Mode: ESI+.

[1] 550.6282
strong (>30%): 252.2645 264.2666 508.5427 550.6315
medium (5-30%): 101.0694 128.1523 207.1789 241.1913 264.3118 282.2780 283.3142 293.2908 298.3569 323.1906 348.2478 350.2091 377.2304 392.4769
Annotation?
Ion formula probably C38H80N+. Some main peaks are unassigned, so the spectrum may be mixed. Elutes at 742 s.

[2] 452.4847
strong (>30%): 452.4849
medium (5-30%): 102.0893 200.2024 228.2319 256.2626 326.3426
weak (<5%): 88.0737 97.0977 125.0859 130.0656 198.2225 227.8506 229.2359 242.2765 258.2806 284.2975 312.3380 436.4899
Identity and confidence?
Ion formula probably C30H62NO+. A better scan would help confirm this. Elutes at 754 s.

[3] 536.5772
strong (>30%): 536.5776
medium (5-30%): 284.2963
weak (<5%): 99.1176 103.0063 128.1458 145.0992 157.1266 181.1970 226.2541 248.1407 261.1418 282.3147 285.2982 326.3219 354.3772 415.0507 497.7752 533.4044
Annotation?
Ion formula probably C36H74NO+. A better scan would help confirm this. Elutes at 754 s.

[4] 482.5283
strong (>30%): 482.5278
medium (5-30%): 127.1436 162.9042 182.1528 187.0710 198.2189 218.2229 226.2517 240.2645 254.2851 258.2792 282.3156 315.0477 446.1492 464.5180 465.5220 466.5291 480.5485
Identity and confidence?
Ion formula C32H68NO+; adduct and structure open. A better scan would help confirm this. Elutes at 757 s.

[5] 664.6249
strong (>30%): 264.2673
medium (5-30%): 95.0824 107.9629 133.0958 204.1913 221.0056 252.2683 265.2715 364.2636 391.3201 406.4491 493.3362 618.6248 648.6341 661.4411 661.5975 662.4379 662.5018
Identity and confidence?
Ion formula probably C42H82NO4+. Elutes at 773 s.

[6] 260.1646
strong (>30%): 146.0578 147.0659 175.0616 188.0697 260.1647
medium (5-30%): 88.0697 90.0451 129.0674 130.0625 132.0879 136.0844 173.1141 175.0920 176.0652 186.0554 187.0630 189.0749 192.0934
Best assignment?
[M+H]+ of C16H21NO2; probably 2-heptyl-3-hydroxy-4(1H)-Quinolone, CCCCCCCc1nc2ccccc2c(O)c1O or a near isomer. Elutes at 781 s.

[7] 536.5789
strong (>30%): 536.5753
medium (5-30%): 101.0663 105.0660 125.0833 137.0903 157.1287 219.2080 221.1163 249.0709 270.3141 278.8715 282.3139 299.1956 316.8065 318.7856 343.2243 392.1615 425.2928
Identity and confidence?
Ion formula probably C36H74NO+. A better scan would help confirm this. Elutes at 786 s.

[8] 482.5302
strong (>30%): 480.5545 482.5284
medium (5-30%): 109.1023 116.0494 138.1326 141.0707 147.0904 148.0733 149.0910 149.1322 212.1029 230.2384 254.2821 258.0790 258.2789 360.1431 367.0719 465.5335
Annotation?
Ion formula probably C32H68NO+. A better scan would help confirm this. Elutes at 789 s.

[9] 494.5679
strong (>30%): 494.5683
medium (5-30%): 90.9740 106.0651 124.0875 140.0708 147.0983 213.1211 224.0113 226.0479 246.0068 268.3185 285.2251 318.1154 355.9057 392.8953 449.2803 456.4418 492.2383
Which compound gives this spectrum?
Ion formula probably C34H72N+. A better scan would help confirm this. Elutes at 792 s.

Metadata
Sample origin: Pseudomonas aeruginosa
Mass spectrometer: maXis
Study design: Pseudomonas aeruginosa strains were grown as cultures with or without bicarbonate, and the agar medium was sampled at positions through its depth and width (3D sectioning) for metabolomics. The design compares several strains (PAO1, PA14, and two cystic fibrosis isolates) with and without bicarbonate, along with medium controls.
Sample: treatment: bicarbonate; strain: PA14
Project: Bicarbonate and Pseudomonas 3D
